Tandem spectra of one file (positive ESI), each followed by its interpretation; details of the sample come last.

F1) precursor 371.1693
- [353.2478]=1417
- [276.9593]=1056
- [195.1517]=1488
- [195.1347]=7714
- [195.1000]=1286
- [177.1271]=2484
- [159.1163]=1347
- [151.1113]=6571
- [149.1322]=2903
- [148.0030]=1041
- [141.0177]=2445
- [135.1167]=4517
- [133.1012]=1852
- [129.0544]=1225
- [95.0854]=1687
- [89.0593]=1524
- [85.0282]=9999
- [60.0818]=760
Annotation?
Ion formula probably C18H27O8+. tR 11.9 min.
Peak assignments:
85.0282 = C4H5O2+
89.0593 = C4H9O2+
95.0854 = C7H11+
129.0544 = C6H9O3+
133.1012 = C10H13+
135.1167 = C10H15+
141.0177 = C6H5O4+
149.1322 = C11H17+
151.1113 = C10H15O+
159.1163 = C12H15+
177.1271 = C12H17O+ (C6H10O7 lost)

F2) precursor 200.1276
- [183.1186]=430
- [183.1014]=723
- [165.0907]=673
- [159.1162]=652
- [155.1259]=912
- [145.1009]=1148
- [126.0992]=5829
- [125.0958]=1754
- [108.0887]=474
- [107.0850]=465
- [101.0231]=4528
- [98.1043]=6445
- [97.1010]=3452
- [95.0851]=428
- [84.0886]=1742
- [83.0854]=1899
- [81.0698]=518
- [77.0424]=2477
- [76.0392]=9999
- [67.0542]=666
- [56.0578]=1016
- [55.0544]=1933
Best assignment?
Ion C10H18NO3+, likely [M+H]+ of C10H17NO3; structure open. Likely class: Carboxylic acids and derivatives. tR 11.9 min.
Peak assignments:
55.0544 = C4H7+ (C6H11NO3 lost)
67.0542 = C5H7+ (C5H11NO3 lost)
76.0392 = C2H6NO2+ (C8H12O lost)
81.0698 = C6H9+ (C4H9NO3 lost)
83.0854 = C6H11+ (C4H7NO3 lost)
95.0851 = C7H11+ (C3H7NO3 lost)
97.1010 = C7H13+ (C3H5NO3 lost)
101.0231 = C4H5O3+ (C6H13N lost)
107.0850 = C8H11+ (C2H7NO3 lost)
125.0958 = C8H13O+ (C2H5NO2 lost)
165.0907 = C10H13O2+ (H2O + NH3 lost)
183.1014 = C10H15O3+ (NH3 lost)
Possible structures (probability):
2-(3-hydroxyoctanoylamino)acetic acid, CCCCCC(O)CC(=O)NCC(=O)O as [M+H-H2O]+ (in silico) (0.08)
2-[(2-cyclohexylacetyl)amino]acetic acid, O=C(O)CNC(=O)CC1CCCCC1 as [M+H]+ (0.07)
other (0.85)

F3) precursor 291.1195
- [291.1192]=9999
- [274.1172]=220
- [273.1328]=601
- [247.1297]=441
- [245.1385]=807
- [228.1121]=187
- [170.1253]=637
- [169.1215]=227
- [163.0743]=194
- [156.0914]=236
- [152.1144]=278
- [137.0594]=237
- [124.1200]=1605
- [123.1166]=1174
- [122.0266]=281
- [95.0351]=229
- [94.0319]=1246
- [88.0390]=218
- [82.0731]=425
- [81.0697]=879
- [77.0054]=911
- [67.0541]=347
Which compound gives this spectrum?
Ion formula probably C14H20NaO5+. tR 11.9 min.

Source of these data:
Source: Homo sapiens
Preparation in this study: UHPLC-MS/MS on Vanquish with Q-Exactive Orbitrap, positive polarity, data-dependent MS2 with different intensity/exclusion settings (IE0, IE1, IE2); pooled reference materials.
Material: urine
Treatment: smokers
Method: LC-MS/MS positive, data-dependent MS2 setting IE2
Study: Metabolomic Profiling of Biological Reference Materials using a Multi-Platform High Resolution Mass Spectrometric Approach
Tags: Metabolomics, Biofluid
